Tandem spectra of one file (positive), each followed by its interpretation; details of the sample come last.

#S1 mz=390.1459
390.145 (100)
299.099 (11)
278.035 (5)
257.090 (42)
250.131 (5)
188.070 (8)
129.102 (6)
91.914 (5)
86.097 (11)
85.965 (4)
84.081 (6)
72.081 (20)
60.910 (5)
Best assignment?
By mass alone: 86.097 C5H12N+, 84.081 C5H10N+, 72.081 C4H10N+. Candidate ion formulas, none certain: C17H25N3NaO4S+ 0.12. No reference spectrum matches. Retention time: 2.1 min.

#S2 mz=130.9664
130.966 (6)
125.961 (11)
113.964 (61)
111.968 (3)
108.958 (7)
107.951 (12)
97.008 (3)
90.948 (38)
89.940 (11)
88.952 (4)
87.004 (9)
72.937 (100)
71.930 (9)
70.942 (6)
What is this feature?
Likely inorganic or metal-containing ion. Confidence 0.80. Retention time: 2.0 min.

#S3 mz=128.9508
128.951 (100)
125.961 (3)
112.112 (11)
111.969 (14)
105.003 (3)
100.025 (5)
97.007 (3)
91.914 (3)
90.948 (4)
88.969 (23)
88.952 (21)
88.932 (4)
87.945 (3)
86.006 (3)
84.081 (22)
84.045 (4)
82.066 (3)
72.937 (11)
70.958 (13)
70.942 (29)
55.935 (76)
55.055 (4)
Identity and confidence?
Likely inorganic or metal-containing ion. Confidence 0.80. Retention time: 2.0 min.

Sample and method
Species: Rattus norvegicus
Instrument: Q Exactive
Preparation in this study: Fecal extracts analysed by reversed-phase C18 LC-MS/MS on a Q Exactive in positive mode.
Treatment: control diet
Material: feces
Setting: chronic disruption of rhythms
Data set: ONR Primary - Rat - fecal
MassIVE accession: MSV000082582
